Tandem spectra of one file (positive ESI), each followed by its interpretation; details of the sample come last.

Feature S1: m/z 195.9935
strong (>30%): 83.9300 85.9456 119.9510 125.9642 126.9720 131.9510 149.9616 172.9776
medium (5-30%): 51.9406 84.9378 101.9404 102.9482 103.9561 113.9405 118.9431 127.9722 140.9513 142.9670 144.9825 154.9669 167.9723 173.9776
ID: Reads as inorganic or metal-containing ion. It comes off at 8.3 min.

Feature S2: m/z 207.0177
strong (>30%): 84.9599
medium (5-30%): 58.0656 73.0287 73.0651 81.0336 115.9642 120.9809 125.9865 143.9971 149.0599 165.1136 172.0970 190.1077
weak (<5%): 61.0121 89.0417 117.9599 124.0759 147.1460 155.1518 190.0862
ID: Likely calcium adduct ion: CaC5H11O6+. It comes off at 8.3 min.

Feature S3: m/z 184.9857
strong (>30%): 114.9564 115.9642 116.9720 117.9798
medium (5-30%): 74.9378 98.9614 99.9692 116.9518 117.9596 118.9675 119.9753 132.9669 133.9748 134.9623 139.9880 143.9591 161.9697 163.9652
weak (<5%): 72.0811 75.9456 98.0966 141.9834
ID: Reads as inorganic or metal-containing ion. A better scan would help confirm this. It comes off at 8.2 min.

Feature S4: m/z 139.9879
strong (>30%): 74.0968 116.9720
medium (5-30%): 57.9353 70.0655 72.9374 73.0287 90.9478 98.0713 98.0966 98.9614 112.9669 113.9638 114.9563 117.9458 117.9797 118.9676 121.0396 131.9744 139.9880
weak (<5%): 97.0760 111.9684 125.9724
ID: Reads as inorganic or metal-containing ion. It comes off at 8.2 min.

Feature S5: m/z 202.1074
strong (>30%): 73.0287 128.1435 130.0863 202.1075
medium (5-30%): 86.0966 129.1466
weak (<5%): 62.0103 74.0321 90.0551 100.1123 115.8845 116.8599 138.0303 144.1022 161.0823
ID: Ion formula C9H16NO4+; adduct and structure open. A better scan would help confirm this. It comes off at 8.1 min.
Peak assignments: 202.1075 precursor; 130.0863 C6H12NO2+ loss of C3H4O2; 100.1123 C6H14N+; 90.0551 C3H8NO2+; 86.0966 C5H12N+; 73.0287 C3H5O2+

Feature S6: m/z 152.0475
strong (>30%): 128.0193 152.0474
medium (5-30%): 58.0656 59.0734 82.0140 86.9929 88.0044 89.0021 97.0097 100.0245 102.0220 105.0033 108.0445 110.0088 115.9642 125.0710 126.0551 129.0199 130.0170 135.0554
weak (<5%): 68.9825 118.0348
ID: Tentative composition C6H11KNO+. Another ion of the same compound would help confirm this. It comes off at 8.2 min.

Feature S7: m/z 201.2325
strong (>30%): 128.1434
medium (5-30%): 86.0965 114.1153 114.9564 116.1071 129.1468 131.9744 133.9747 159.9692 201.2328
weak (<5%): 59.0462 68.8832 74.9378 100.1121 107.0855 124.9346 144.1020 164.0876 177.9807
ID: Likely formula C12H28N2 ([M+H]+, ion C12H29N2+). It comes off at 8.2 min.
Peak assignments: 201.2328 precursor; 128.1434 C8H18N+ loss of C4H11N; 86.0965 C5H12N+
Ranked candidates for C12H28N2 [M+H]+: N,N,N',N'-tetraethylbutane-1,4-diamine, CCN(CC)CCCCN(CC)CC 0.18; none of these 0.82

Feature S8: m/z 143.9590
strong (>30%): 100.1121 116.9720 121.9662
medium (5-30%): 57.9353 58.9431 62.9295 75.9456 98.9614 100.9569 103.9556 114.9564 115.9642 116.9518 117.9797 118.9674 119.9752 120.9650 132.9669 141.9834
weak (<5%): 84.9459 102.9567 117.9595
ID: Reads as inorganic or metal-containing ion. It comes off at 8.3 min.

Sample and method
Species: Homo sapiens
MS platform: Q Exactive
Material: human milk
Keywords: Human milk, Breastmilk
MassIVE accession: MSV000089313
